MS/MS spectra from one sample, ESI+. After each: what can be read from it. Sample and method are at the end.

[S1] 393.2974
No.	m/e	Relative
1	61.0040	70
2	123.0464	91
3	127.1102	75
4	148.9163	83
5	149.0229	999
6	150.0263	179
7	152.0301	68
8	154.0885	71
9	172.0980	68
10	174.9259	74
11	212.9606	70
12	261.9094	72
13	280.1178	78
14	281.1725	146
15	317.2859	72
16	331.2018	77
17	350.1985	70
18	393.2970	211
Best ion formula, uncertain: C22H42NaO4+. The call may need more than this one scan. It comes off at 9.4 min.

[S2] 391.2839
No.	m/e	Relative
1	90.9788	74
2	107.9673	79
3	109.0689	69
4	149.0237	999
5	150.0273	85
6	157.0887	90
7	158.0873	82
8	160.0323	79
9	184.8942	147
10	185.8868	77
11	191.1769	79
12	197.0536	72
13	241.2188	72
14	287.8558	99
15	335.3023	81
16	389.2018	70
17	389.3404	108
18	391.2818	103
Best ion formula, uncertain: C24H39O4+. Confidence 0.71. It comes off at 9.4 min.
Assigned peaks: 391.2818: C24H39O4+ precursor; 241.2188: C15H29O2+ (C9H10O2 lost); 149.0237: C8H5O3+

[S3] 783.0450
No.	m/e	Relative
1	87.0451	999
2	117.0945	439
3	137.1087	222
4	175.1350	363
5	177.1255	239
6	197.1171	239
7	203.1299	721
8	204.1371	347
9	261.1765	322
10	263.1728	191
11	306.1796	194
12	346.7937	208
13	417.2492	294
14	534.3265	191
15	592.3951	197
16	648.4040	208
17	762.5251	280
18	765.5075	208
Small ions: 137.1087 C8H13N2+, 87.0451 C4H7O2+. It comes off at 9.9 min.

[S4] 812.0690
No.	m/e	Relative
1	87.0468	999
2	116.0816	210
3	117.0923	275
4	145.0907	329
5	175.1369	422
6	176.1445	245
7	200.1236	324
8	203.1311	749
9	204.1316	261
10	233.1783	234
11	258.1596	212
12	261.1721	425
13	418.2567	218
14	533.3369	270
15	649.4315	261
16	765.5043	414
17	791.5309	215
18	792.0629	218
Mass differences fit HF to 792.0629. It comes off at 10.1 min.

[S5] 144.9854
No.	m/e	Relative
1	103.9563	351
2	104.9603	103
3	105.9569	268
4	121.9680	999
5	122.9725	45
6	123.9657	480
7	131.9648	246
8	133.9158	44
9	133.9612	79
Reads as inorganic or metal-containing ion. Confidence 0.80. It comes off at 10.2 min.

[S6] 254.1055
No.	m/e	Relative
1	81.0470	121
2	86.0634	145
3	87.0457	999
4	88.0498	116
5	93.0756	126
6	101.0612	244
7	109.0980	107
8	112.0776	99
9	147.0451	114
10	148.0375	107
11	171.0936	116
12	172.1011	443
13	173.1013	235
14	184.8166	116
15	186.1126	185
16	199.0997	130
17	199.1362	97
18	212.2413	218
Small ions: 112.0776 C6H10NO+, 101.0612 C5H9O2+, 87.0457 C4H7O2+. It comes off at 10.7 min.

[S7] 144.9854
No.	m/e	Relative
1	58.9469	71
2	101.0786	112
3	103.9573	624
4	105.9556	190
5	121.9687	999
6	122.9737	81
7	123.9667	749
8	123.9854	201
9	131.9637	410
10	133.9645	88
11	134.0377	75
Reads as inorganic or metal-containing ion. Confidence 0.80. It comes off at 10.7 min.

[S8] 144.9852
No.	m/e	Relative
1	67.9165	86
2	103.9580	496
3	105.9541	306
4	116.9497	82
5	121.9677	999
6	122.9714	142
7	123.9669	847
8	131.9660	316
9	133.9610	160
Reads as inorganic or metal-containing ion. Confidence 0.80. It comes off at 11.3 min.

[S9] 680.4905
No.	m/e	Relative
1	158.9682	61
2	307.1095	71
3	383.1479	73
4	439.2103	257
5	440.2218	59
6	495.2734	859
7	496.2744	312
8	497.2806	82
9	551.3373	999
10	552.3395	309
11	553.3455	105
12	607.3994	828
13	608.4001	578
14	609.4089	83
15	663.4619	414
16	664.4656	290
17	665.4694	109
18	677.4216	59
Mass differences fit NH3 to 663.4619. Formula candidates: C37H71NNaO6S+, score 0.10. It comes off at 11.4 min.

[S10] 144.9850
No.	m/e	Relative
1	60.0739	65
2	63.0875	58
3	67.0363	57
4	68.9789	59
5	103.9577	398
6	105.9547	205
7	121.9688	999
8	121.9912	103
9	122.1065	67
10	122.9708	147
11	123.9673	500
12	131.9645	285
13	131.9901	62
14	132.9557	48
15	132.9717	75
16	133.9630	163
Reads as inorganic or metal-containing ion. Confidence 0.80. It comes off at 11.8 min.

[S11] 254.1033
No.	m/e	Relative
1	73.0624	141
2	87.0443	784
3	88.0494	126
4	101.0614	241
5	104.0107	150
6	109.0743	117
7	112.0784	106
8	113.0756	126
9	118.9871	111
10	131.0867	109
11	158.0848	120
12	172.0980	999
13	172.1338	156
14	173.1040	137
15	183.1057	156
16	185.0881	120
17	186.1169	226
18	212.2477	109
Small ions: 101.0614 C5H9O2+, 87.0443 C4H7O2+. It comes off at 12.3 min.

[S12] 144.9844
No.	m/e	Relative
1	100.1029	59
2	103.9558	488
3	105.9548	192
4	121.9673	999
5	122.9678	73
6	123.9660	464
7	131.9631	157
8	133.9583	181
Reads as inorganic or metal-containing ion. Confidence 0.80. It comes off at 12.3 min.

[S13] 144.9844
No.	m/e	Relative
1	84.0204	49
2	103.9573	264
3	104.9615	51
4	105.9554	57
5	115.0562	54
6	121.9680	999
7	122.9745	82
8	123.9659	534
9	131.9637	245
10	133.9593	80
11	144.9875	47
Reads as inorganic or metal-containing ion. Confidence 0.80. It comes off at 12.9 min.

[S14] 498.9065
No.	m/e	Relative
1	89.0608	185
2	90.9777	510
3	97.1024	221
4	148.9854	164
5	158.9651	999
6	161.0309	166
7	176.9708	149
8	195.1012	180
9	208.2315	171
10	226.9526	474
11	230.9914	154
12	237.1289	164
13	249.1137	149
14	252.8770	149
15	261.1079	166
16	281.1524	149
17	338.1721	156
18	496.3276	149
Small ions: 97.1024 C7H13+, 89.0608 C4H9O2+. Often a marker: 89.0608 (polyethylene glycol unit); isomers are possible. It comes off at 13.2 min.

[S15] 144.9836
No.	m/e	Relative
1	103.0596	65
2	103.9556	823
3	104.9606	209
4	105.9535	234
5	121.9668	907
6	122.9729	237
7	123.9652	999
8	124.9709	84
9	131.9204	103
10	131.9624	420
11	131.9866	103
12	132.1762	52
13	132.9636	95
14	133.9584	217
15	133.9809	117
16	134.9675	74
Reads as inorganic or metal-containing ion. Confidence 0.80. It comes off at 13.4 min.

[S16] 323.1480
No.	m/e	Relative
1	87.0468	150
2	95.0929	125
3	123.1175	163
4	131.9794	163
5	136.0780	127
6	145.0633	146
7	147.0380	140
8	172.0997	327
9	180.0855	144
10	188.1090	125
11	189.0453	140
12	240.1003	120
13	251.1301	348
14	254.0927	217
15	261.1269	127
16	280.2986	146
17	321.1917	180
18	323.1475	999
Small ions: 123.1175 C9H15+. It comes off at 13.8 min.

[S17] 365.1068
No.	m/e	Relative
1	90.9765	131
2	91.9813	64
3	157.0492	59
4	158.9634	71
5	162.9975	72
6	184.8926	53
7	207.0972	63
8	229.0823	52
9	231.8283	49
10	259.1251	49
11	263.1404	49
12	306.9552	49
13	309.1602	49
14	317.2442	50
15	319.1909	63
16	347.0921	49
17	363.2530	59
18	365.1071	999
Best ion formula, uncertain: C12H22NaO11+. A better scan would help confirm this. It comes off at 13.9 min.

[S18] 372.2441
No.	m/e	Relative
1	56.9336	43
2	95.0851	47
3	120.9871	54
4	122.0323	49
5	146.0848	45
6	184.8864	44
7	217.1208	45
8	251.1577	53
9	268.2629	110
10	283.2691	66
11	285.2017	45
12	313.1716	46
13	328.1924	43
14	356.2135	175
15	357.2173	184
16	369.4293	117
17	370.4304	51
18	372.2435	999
Best ion formula, uncertain: C25H30N3+. It comes off at 13.9 min.

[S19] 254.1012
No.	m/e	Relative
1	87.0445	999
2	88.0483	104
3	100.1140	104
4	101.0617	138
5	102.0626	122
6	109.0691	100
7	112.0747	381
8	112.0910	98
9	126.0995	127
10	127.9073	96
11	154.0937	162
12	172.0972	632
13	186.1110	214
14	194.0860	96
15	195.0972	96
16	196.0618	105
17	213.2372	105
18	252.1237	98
Tentatively 2-[acetyl(2-acetyloxyethyl)amino]ethyl acetate, CC(=O)OCCN(CCOC(C)=O)C(C)=O (C10H17NO5, [M+Na]+). A better scan would help confirm this. Confidence 0.59. It comes off at 13.9 min.
Possible structures for C10H17NO5 [M+Na]+ (probability): 0.59 2-[acetyl(2-acetyloxyethyl)amino]ethyl acetate, CC(=O)OCCN(CCOC(C)=O)C(C)=O; 0.41 other
Assigned peaks: 172.0972: C8H14NO3+ (C2H3NaO2 lost); 100.1140: C6H14N+ (C4H3NaO5 lost); 87.0445: C4H7O2+ (C6H10NNaO3 lost)

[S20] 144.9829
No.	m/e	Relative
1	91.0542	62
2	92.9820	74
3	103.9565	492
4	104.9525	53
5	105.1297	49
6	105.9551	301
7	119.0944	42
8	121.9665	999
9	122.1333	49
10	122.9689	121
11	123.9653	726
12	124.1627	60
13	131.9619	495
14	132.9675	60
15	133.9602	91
Reads as inorganic or metal-containing ion. Confidence 0.80. It comes off at 13.9 min.

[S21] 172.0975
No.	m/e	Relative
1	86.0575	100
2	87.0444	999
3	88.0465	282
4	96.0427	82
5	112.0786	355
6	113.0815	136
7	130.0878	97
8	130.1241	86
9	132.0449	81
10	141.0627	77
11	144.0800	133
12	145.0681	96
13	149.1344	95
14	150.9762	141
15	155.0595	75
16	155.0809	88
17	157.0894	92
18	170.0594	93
Best ion formula, uncertain: C8H14NO3+. Confidence 0.84. It comes off at 14.0 min.
Assigned peaks: 130.0878: C6H12NO2+ (C2H2O lost); 87.0444: C4H7O2+ (C4H7NO lost)

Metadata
Instrument: maXis
Method: RPLC positive mode, maXis impact HD
Run type: blank
Data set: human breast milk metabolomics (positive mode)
